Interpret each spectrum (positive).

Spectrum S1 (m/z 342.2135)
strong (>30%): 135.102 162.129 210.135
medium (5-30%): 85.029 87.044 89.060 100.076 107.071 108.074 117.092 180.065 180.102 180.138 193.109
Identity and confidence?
Low-mass fragments fit 135.102 C6H15O3+, 117.092 C6H13O2+, 107.071 C4H11O3+, 100.076 C5H10NO+, 89.060 C4H9O2+, 87.044 C4H7O2+, 85.029 C4H5O2+. Retention 44 s.

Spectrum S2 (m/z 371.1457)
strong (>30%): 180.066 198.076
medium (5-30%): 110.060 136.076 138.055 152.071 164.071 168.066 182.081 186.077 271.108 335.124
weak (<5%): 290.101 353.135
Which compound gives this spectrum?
Ion C16H23N2O8+, likely [M+H]+ of C16H22N2O8; structure open. Retention 31 s.
Annotated peaks: 353.135 C16H21N2O7+ (H2O lost); 335.124 C16H19N2O6+ (2 H2O lost); 271.108 C15H15N2O3+; 198.076 C9H12NO4+; 186.077 C8H12NO4+; 182.081 C9H12NO3+; 180.066 C9H10NO3+; 168.066 C8H10NO3+; 164.071 C9H10NO2+; 152.071 C8H10NO2+; 138.055 C7H8NO2+; 136.076 C8H10NO+; 110.060 C6H8NO+

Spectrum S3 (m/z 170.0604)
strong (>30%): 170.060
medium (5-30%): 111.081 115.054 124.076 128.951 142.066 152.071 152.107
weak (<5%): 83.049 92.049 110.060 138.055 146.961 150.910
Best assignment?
The ion is C11H8NO+. Retention 67 s.

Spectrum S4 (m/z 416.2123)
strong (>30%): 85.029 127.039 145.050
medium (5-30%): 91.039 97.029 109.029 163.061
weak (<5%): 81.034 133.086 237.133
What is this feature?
[M+NH4]+ of C16H30O11; a weak lead is CCCCOC1OC(CO)C(OC2OC(CO)C(O)C(O)C2O)C(O)C1O or something close to it. Retention 55 s.
Structure candidates for C16H30O11 [M+NH4]+, most likely first: CCCCOC1OC(CO)C(OC2OC(CO)C(O)C(O)C2O)C(O)C1O, p=0.34; other, p=0.66
Annotated peaks: 163.061 C6H11O5+; 145.050 C6H9O4+; 127.039 C6H7O3+; 109.029 C6H5O2+; 97.029 C5H5O2+; 91.039 C3H7O3+; 85.029 C4H5O2+

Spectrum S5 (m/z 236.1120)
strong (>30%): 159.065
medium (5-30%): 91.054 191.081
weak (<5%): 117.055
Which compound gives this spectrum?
Likely triacetin, CC(=O)OCC(COC(C)=O)OC(C)=O (C9H14O6, [M+NH4]+). Retention 83 s.
Structure candidates for C9H14O6 [M+NH4]+, most likely first: triacetin, CC(=O)OCC(COC(C)=O)OC(C)=O, p=0.87; 1,1-diacetyloxypropan-2-yl acetate, CC(=O)OC(C)C(OC(C)=O)OC(C)=O, p=0.04; other, p=0.09
Annotated peaks: 159.065 C7H11O4+ (C2H7NO2 lost); 91.054 C7H7+

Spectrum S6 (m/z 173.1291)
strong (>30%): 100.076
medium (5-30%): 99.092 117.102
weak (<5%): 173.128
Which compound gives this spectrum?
[M+H]+ of C8H16N2O2; best candidate, uncertain: N-[2-(propanoylamino)ethyl]propanamide, CCC(=O)NCCNC(=O)CC. Likely class: Carboxylic acids and derivatives. Retention 34 s.
Structure candidates for C8H16N2O2 [M+H]+, most likely first: N-[2-(propanoylamino)ethyl]propanamide, CCC(=O)NCCNC(=O)CC, p=0.53; other, p=0.47
Annotated peaks: 173.128 C8H17N2O2+ precursor; 117.102 C5H13N2O+ (C3H4O lost); 100.076 C5H10NO+ (C3H7NO lost); 99.092 C5H11N2+ (C3H6O2 lost)

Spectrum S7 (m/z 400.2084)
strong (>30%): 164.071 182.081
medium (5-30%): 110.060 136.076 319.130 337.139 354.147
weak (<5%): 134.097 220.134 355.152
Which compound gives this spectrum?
Low-mass fragments fit 136.076 C8H10NO+, 110.060 C6H8NO+. Candidate ion formulas, none certain: C18H30N3O7+ 0.46. Retention 44 s.

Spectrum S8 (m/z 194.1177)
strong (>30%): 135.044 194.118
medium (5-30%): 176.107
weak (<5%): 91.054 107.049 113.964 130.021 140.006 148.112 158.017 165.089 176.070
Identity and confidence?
Ion C11H16NO2+, likely [M+H]+ of C11H15NO2; structure open. Retention 36 s.
Structure candidates for C11H15NO2 [M+H]+, most likely first: 2-phenyl-2-(propylamino)acetic acid, CCCNC(C(=O)O)c1ccccc1, p=0.13; 2-phenyl-2-(trimethylazaniumyl)acetate, C[N+](C)(C)C(C(=O)[O-])c1ccccc1, p=0.07; other, p=0.80
Annotated peaks: 194.118 C11H16NO2+ precursor; 176.107 C11H14NO+ (H2O lost); 135.044 C8H7O2+ (C3H9N lost); 107.049 C7H7O+ (C4H9NO lost); 91.054 C7H7+

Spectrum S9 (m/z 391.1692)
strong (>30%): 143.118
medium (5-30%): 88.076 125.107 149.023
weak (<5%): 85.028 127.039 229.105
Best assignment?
Candidate ion formulas, none certain: C20H27N2O4S+ 0.79. Top candidate: [M+H]+ of C20H26N2O4S. If C20H27N2O4S+: assigned ions: 149.023 C8H5O3+, 143.118 C7H15N2O+, 125.107 C7H13N2+, 88.076 C4H10NO+. Retention 85 s.

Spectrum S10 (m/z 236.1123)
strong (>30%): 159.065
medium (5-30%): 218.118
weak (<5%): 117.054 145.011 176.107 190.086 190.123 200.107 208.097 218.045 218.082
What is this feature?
[M+NH4]+ of C9H14O6; best candidate, uncertain: triacetin, CC(=O)OCC(COC(C)=O)OC(C)=O. Retention 46 s.
Structure candidates for C9H14O6 [M+NH4]+, most likely first: triacetin, CC(=O)OCC(COC(C)=O)OC(C)=O, p=0.55; 1,1-diacetyloxypropan-2-yl acetate, CC(=O)OC(C)C(OC(C)=O)OC(C)=O, p=0.04; other, p=0.41
Annotated peaks: 159.065 C7H11O4+ (C2H7NO2 lost)

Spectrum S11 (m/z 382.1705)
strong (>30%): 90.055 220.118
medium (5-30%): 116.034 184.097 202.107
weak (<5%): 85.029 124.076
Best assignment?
[M+H]+ of C15H27NO10; a weak lead is CC(C)(COC1OC(CO)C(O)C(O)C1O)C(O)C(=O)NCCC(=O)O or something close to it. Retention 40 s.
Structure candidates for C15H27NO10 [M+H]+, most likely first: CC(C)(COC1OC(CO)C(O)C(O)C1O)C(O)C(=O)NCCC(=O)O, p=0.23; other, p=0.77
Annotated peaks: 220.118 C9H18NO5+; 202.107 C9H16NO4+; 184.097 C9H14NO3+; 124.076 C7H10NO+; 116.034 C4H6NO3+; 90.055 C3H8NO2+

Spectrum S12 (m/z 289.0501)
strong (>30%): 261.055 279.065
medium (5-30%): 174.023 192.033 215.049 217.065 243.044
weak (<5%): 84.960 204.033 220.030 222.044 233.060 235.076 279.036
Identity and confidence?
Neutral losses: CO to 261.055, C2H2O3 to 215.049. Retention 64 s.

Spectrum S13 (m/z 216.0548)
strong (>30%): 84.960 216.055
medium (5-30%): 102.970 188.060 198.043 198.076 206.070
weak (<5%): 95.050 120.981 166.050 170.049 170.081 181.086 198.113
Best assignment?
Reads as calcium adduct ion (CaC7H14NO4+). Retention 60 s.

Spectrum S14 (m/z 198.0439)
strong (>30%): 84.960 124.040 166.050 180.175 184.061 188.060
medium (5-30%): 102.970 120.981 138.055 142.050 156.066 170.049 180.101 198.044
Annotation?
Reads as calcium adduct ion (CaC7H12NO3+). Retention 61 s.

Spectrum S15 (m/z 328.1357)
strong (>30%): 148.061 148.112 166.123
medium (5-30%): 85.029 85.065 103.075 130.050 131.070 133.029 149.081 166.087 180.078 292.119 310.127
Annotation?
Low-mass fragments fit 166.123 C10H16NO+, 166.087 C9H12NO2+, 149.081 C6H13O4+, 148.112 C10H14N+, 148.061 C5H10NO4+, 131.070 C6H11O3+, 130.050 C5H8NO3+, 103.075 C5H11O2+, 85.065 C5H9O+, 85.029 C4H5O2+. Candidate ion formulas, none certain: C13H23NNaO7+ 0.28. Retention 32 s.

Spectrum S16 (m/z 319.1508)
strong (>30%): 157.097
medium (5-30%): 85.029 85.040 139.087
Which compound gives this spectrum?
Best ion formula, uncertain: C13H23N2O7+. Retention 31 s.
Annotated peaks: 157.097 C7H13N2O2+; 139.087 C7H11N2O+; 85.040 C3H5N2O+; 85.029 C4H5O2+

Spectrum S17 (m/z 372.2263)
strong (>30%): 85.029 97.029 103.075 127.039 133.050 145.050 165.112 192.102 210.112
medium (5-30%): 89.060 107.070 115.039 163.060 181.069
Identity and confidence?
Low-mass fragments fit 163.060 C6H11O5+, 145.050 C6H9O4+, 133.050 C5H9O4+, 127.039 C6H7O3+, 115.039 C5H7O3+, 107.070 C4H11O3+, 103.075 C5H11O2+, 97.029 C5H5O2+, 89.060 C4H9O2+, 85.029 C4H5O2+. Commonly read as 163.060 (hexose oxonium), 89.060 (polyethylene glycol unit), though other structures fit. Retention 38 s.

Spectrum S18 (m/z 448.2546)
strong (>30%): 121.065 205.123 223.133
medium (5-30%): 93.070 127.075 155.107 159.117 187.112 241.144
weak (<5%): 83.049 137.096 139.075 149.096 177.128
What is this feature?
Best ion formula, uncertain: C21H38NO9+. Retention 84 s.
Annotated peaks: 241.144 C13H21O4+; 223.133 C13H19O3+; 205.123 C13H17O2+; 187.112 C13H15O+; 177.128 C12H17O+; 159.117 C12H15+; 155.107 C9H15O2+; 127.075 C7H11O2+; 121.065 C8H9O+; 93.070 C7H9+; 83.049 C5H7O+

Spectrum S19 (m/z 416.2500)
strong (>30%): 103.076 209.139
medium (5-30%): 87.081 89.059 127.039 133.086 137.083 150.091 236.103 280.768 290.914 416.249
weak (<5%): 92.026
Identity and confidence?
Best ion formula, uncertain: C17H38NO10+. The call may need more than this one scan. Retention 77 s.
Annotated peaks: 416.249 C17H38NO10+ precursor; 209.139 C9H21O5+; 150.091 C9H12NO+; 133.086 C6H13O3+; 127.039 C6H7O3+; 103.076 C5H11O2+; 89.059 C4H9O2+; 87.081 C5H11O+

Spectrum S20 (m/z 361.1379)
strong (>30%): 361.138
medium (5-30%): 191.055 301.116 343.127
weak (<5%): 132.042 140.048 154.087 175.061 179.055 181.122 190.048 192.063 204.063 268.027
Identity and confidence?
Ion C16H22N2NaO6+, likely [M+Na]+ of C16H22N2O6; structure open. This ion alone may not settle the call. Retention 85 s.
Annotated peaks: 361.138 C16H22N2NaO6+ precursor; 343.127 C16H20N2NaO5+ (H2O lost); 301.116 C14H18N2NaO4+ (C2H4O2 lost); 204.063 C9H11NNaO3+; 192.063 C8H11NNaO3+; 191.055 C7H11O6+; 179.055 C6H11O6+; 175.061 C7H11O5+; 132.042 C6H7NNaO+

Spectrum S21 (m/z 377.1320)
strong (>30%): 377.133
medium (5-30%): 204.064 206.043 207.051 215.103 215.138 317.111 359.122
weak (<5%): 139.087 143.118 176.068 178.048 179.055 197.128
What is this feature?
Neutral losses: H2O to 359.122, C2H4O2 to 317.111. Candidate ion formulas, none certain: C16H22N2NaO7+ 0.73. Top candidate: [M+Na]+ of C16H22N2O7. If C16H22N2NaO7+: fragments: 359.122 C16H20N2NaO6+, 317.111 C14H18N2NaO5+, 215.138 C10H19N2O3+, 215.103 C9H15N2O4+, 207.051 C7H11O7+, 206.043 C8H9NNaO4+, 204.064 C9H11NNaO3+, 197.128 C10H17N2O2+, 179.055 C6H11O6+, 178.048 C7H9NNaO3+, 176.068 C8H11NNaO2+, 143.118 C7H15N2O+, 139.087 C7H11N2O+. Retention 34 s.

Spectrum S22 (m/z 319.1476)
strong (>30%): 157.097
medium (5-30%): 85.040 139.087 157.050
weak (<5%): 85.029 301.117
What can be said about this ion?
Candidate ion formulas, none certain: C17H23N2O2S+ 0.70; C11H24N2NaO7+ 0.08. Top candidate: [M+H]+ of C17H22N2O2S. If C17H23N2O2S+: assigned ions: 157.097 C7H13N2O2+, 139.087 C7H11N2O+, 85.040 C3H5N2O+, 85.029 C4H5O2+. Retention 42 s.

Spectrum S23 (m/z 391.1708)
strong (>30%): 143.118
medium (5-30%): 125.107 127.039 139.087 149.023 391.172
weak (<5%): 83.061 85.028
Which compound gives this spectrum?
Candidate ion formulas, none certain: C16H27N2O9+ 0.72. If C16H27N2O9+: main product ions: 149.023 C8H5O3+, 143.118 C7H15N2O+, 139.087 C7H11N2O+, 127.039 C6H7O3+, 125.107 C7H13N2+, 85.028 C4H5O2+. Retention 35 s.

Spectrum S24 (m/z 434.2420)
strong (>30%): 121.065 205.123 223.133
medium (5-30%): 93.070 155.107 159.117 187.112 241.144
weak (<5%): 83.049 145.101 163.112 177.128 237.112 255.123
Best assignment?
Low-mass fragments fit 159.117 C12H15+, 155.107 C9H15O2+, 121.065 C8H9O+, 93.070 C7H9+. Candidate ion formulas, none certain: C19H37N3O6P+ 0.38. Retention 84 s.

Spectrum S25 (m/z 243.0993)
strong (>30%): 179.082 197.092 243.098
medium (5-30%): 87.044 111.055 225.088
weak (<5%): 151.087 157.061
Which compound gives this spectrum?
Low-mass fragments fit 111.055 C5H7N2O+, 87.044 C4H7O2+. Retention 37 s.

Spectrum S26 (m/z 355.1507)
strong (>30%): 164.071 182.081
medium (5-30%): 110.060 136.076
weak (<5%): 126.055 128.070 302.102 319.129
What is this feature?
Best ion formula, uncertain: C16H23N2O7+. This ion alone may not settle the call. Retention 38 s.
Annotated peaks: 319.129 C16H19N2O5+ (2 H2O lost); 182.081 C9H12NO3+; 164.071 C9H10NO2+; 136.076 C8H10NO+; 126.055 C6H8NO2+; 110.060 C6H8NO+

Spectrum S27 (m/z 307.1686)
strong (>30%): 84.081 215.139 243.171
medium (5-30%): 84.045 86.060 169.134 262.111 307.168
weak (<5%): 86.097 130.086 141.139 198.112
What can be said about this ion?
Candidate ion formulas, none certain: C13H27N2O4S+ 0.86. Top candidate: [M+H]+ of C13H26N2O4S. If C13H27N2O4S+: fragment formulas: 262.111 C11H20NO4S+, 243.171 C12H23N2O3+, 215.139 C10H19N2O3+, 169.134 C9H17N2O+, 86.060 C4H8NO+, 84.081 C5H10N+, 84.045 C4H6NO+. Retention 66 s.

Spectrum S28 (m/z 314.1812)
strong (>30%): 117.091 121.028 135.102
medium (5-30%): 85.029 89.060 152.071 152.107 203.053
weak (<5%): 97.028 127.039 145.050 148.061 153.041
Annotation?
Best ion formula, uncertain: C12H28NO8+. Retention 37 s.
Annotated peaks: 152.107 C9H14NO+; 152.071 C8H10NO2+; 135.102 C6H15O3+; 121.028 C7H5O2+; 117.091 C6H13O2+; 89.060 C4H9O2+; 85.029 C4H5O2+

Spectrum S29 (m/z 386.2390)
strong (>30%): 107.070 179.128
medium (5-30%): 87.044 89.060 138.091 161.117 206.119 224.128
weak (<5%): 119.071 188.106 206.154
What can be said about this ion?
Low-mass fragments fit 161.117 C8H17O3+, 138.091 C8H12NO+, 107.070 C4H11O3+, 89.060 C4H9O2+, 87.044 C4H7O2+. Commonly read as 89.060 (polyethylene glycol unit), though other structures fit. Candidate ion formulas, none certain: C16H36NO9+ 0.49. Retention 38 s.

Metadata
Species: Cucumis melo
MS platform: Q Exactive
This injection: treatment: Pseudomonas 1606 and 3610 together; material: leaf 6
Dataset: bacterized plants
